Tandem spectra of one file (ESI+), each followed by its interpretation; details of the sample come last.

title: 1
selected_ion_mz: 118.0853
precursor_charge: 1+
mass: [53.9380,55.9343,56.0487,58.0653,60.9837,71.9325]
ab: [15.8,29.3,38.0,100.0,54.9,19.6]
annotation: [null,null,"C3H6N+ (loss of C2H6O2)","C3H8N+ (loss of C2H4O2)",null,null]
Result: Best ion formula, uncertain: C5H12NO2+. Retention time: 0.1 min.

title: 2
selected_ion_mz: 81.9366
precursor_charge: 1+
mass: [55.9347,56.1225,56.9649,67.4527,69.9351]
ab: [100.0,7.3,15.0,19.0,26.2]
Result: Likely inorganic or metal-containing ion. Retention time: 0.1 min.

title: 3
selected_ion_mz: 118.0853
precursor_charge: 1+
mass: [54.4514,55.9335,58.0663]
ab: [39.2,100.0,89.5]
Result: Composition C5H12NO2+; not identified further. A better scan would help confirm this. Much of the strong signal is not assigned to this ion. Retention time: 0.2 min.

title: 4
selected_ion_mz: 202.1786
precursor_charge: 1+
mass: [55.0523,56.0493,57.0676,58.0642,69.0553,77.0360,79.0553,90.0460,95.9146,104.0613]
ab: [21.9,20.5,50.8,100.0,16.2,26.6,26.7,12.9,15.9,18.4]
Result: Best ion formula, uncertain: C11H24NO2+. Retention time: 0.4 min.

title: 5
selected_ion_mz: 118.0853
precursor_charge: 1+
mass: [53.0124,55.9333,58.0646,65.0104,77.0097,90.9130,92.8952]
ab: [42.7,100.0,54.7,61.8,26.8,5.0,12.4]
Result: Composition C5H12NO2+; not identified further. A better scan would help confirm this. Much of the strong signal is not assigned to this ion. Retention time: 0.4 min.

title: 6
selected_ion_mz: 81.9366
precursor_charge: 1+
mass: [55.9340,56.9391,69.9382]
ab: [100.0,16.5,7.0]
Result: Likely inorganic or metal-containing ion. Retention time: 0.5 min.

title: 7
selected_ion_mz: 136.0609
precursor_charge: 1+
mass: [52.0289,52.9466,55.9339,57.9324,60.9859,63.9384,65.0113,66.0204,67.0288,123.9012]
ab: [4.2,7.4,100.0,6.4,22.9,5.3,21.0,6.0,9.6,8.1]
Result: Best ion formula, uncertain: C5H6N5+. Much of the strong signal is not assigned to this ion. Retention time: 0.6 min.

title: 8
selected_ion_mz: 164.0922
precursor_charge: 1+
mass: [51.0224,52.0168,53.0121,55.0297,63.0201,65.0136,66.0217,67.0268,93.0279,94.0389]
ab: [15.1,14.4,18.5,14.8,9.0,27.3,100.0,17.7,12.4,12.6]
annotation: ["C4H3+ (loss of C3H7N5)","C3H2N+ (loss of C4H8N4)","C2HN2+ (loss of C5H9N3)","C2H3N2+ (loss of C5H7N3)",null,"C3HN2+ (loss of C4H9N3)",null,null,null,"C4H4N3+ (loss of C3H6N2)"]
Result: [M+H]+ of C7H9N5, probably 6-dimethylaminopurine, CN(C)c1ncnc2nc[nH]c12. Retention time: 0.6 min.
Candidates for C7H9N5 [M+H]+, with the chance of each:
  6-dimethylaminopurine, CN(C)c1ncnc2nc[nH]c12 86%
  not listed 14%

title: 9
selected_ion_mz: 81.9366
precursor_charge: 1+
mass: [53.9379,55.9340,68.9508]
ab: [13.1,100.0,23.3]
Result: Likely inorganic or metal-containing ion. A better scan would help confirm this. Retention time: 0.7 min.

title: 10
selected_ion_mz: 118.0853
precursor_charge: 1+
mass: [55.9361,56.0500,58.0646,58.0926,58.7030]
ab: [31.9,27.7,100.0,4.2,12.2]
annotation: [null,"C3H6N+ (loss of C2H6O2)","C3H8N+ (loss of C2H4O2)",null,null]
Result: Composition C5H12NO2+; not identified further. Retention time: 0.7 min.

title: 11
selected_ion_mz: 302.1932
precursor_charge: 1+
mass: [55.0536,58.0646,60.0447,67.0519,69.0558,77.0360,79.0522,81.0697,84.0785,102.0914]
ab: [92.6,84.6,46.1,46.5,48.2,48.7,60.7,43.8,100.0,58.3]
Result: Best ion formula, uncertain: C15H28NO5+. A better scan would help confirm this. Retention time: 0.7 min.

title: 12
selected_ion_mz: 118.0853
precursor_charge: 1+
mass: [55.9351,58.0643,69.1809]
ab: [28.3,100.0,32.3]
annotation: [null,"C3H8N+ (loss of C2H4O2)",null]
Result: Composition C5H12NO2+; not identified further. Class: Carboxylic acids and derivatives. Retention time: 0.7 min.

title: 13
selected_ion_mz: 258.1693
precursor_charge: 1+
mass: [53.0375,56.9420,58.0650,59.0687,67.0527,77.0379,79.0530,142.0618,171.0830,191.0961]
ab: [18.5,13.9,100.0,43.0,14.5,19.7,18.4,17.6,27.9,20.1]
annotation: ["C4H5+",null,"C3H8N+",null,"C5H7+ (loss of C8H17NO4)","C6H5+ (loss of C7H19NO4)","C6H7+ (loss of C7H17NO4)",null,null,null]
Result: Best ion formula, uncertain: C13H24NO4+. A better scan would help confirm this. Retention time: 0.8 min.

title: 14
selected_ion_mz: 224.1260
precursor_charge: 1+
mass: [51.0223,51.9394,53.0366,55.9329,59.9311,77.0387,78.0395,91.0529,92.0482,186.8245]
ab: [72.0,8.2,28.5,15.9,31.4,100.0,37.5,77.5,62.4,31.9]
annotation: ["C4H3+ (loss of C8H15NO3)",null,null,null,null,"C6H5+ (loss of C6H13NO3)",null,"C7H7+ (loss of C5H11NO3)","C6H6N+ (loss of C6H12O3)",null]
Result: Composition C12H18NO3+; not identified further. A better scan would help confirm this. Retention time: 0.9 min.

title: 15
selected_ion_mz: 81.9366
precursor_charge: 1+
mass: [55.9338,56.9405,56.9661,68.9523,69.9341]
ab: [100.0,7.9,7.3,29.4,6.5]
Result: Likely inorganic or metal-containing ion. Retention time: 0.9 min.

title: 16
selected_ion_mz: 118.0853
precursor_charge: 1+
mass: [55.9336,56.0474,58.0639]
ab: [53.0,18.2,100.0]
annotation: [null,null,"C3H8N+ (loss of C2H4O2)"]
Result: Composition C5H12NO2+; not identified further. A better scan would help confirm this. Retention time: 0.9 min.

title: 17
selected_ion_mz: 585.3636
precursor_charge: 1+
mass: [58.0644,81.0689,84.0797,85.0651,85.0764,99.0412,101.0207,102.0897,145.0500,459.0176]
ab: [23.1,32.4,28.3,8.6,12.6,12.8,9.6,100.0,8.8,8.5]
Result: Fragments with one fitting formula: 85.0764 C4H9N2+, 84.0797 C5H10N+, 58.0644 C3H8N+. Often a marker: 84.0797 (lysine or pipecolate immonium); isomers are possible. Retention time: 1.0 min.

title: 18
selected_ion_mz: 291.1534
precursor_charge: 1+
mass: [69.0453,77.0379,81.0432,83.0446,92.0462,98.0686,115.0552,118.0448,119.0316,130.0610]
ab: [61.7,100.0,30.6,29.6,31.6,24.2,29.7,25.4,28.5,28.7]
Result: Candidate ion formulas, none certain: C12H23N2O6+, score 0.17. Fragments with one fitting formula: 69.0453 C3H5N2+. Retention time: 1.1 min.

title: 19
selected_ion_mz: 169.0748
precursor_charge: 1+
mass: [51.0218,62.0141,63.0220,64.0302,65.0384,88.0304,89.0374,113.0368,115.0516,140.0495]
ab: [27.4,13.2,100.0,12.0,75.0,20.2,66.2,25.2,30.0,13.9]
annotation: ["C4H3+ (loss of C7H6N2)",null,"C5H3+ (loss of C6H6N2)",null,"C5H5+ (loss of C6H4N2)",null,"C7H5+ (loss of C4H4N2)","C9H5+ (loss of C2H4N2)",null,"C10H6N+ (loss of CH3N)"]
Result: Tentatively Norharman, c1ccc2c(c1)[nH]c1cnccc12 (C11H8N2, [M+H]+). Retention time: 1.1 min.
Candidates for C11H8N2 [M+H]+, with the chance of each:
  Norharman, c1ccc2c(c1)[nH]c1cnccc12 53%
  C1=Cc2c[nH]c3cccc(c23)C=N1 4%
  not listed 43%

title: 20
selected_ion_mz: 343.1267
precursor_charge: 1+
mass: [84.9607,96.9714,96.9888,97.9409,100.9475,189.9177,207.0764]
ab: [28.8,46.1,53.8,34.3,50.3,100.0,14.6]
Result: Best ion formula, uncertain: C16H20N2NaO5+. Another ion of the same compound would help confirm this. Much of the strong signal is not assigned to this ion. Retention time: 1.1 min.

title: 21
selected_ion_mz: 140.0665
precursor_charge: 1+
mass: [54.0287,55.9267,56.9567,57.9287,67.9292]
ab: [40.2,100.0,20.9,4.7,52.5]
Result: Best ion formula, uncertain: C5H11NNaO2+. Another ion of the same compound would help confirm this. Much of the strong signal is not assigned to this ion. Retention time: 1.2 min.

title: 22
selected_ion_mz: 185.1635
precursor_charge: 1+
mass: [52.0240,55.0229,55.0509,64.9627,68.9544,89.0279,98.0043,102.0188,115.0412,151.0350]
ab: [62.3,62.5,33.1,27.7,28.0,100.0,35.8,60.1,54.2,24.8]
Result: Best ion formula, uncertain: C10H21N2O+. A better scan would help confirm this. Much of the strong signal is not assigned to this ion. Retention time: 1.3 min.

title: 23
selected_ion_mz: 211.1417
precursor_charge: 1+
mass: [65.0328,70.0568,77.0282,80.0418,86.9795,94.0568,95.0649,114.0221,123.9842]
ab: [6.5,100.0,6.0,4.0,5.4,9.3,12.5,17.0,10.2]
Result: Best ion formula, uncertain: C11H19N2O2+. A better scan would help confirm this. Much of the strong signal is not assigned to this ion. Retention time: 1.3 min.

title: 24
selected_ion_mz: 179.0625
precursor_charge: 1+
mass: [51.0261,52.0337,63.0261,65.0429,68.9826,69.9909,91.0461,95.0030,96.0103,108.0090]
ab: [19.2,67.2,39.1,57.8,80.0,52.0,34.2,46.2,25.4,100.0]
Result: Composition C9H11N2S+; not identified further. A better scan would help confirm this. Much of the strong signal is not assigned to this ion. Retention time: 1.3 min.

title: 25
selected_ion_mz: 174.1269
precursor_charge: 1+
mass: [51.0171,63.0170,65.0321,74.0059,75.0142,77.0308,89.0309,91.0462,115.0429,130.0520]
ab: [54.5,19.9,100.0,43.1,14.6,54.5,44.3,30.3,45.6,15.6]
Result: Best ion formula, uncertain: C12H16N+. Much of the strong signal is not assigned to this ion. Retention time: 1.4 min.

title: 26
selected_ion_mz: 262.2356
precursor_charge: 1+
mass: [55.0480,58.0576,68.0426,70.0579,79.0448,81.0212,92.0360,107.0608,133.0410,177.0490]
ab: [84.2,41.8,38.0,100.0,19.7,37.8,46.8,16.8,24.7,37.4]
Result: Best ion formula, uncertain: C14H32NO3+. A better scan would help confirm this. Much of the strong signal is not assigned to this ion. Retention time: 1.4 min.

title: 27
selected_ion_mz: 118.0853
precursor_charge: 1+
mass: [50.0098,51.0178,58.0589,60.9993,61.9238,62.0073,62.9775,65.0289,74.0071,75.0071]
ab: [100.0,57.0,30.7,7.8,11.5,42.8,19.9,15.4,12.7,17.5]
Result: Composition C5H12NO2+; not identified further. A better scan would help confirm this. Much of the strong signal is not assigned to this ion. Retention time: 1.5 min.

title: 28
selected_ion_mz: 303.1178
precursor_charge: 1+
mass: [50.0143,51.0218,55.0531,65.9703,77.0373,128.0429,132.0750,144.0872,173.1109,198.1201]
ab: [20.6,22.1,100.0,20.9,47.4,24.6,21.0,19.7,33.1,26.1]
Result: Fragments with one fitting formula: 55.0531 C4H7+. Retention time: 1.5 min.

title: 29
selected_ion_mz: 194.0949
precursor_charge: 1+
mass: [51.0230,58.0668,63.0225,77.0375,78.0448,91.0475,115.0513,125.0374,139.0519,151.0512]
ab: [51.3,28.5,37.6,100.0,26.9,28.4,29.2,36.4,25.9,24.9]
annotation: ["C4H3+ (loss of C10H9N)",null,"C5H3+ (loss of C9H9N)","C6H5+ (loss of C8H7N)",null,null,null,null,null,null]
Result: Best ion formula, uncertain: C14H12N+. Another ion of the same compound would help confirm this. Retention time: 1.6 min.

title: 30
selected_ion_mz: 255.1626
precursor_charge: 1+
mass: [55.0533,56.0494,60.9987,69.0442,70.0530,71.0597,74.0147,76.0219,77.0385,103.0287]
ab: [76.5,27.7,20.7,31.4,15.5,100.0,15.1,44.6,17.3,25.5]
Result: Fragments with one fitting formula: 77.0385 C6H5+, 71.0597 C3H7N2+, 69.0442 C3H5N2+, 56.0494 C3H6N+, 55.0533 C4H7+. Retention time: 1.6 min.

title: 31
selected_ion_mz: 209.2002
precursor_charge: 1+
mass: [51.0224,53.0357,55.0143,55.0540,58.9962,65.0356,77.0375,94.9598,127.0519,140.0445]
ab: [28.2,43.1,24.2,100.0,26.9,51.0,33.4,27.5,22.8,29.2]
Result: Composition C13H25N2+; not identified further. A better scan would help confirm this. Much of the strong signal is not assigned to this ion. Retention time: 1.7 min.

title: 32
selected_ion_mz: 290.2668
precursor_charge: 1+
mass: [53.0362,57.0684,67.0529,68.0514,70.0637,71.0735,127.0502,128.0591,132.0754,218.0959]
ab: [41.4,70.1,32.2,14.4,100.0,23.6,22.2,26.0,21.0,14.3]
annotation: [null,"C4H9+","C5H7+",null,"C4H8N+",null,null,null,null,null]
Result: C16H36NO3+; most likely C16H35NO3 as [M+H]+. No structure assigned. A better scan would help confirm this. Retention time: 1.7 min.
Candidates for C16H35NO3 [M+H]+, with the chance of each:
  2-[decyl-[2-(2-hydroxyethoxy)ethyl]amino]ethanol, CCCCCCCCCCN(CCO)CCOCCO 39%
  2-[2-decoxyethyl(2-hydroxyethyl)amino]ethanol, CCCCCCCCCCOCCN(CCO)CCO 27%
  not listed 34%

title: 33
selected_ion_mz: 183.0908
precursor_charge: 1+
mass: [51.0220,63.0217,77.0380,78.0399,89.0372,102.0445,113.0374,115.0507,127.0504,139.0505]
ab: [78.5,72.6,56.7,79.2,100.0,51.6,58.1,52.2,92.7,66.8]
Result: C12H11N2+; most likely C12H10N2 as [M+H]+. No structure assigned. Much of the strong signal is not assigned to this ion. Retention time: 1.8 min.

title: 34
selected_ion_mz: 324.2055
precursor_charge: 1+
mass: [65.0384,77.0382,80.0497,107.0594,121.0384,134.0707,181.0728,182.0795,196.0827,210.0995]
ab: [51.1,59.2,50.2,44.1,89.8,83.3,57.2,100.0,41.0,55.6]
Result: C20H26N3O+; most likely C20H25N3O as [M+H]+. No structure assigned. Much of the strong signal is not assigned to this ion. Retention time: 1.8 min.

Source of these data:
Sample origin: Antarctic bacteria
MS platform: Agilent QTOF
Preparation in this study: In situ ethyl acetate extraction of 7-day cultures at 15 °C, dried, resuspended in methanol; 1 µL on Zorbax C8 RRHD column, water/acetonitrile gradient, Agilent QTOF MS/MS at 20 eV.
Medium: YES
Data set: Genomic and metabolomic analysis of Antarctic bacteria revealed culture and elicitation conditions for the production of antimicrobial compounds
Keywords: Metabolome, Antarctic, Bacteria
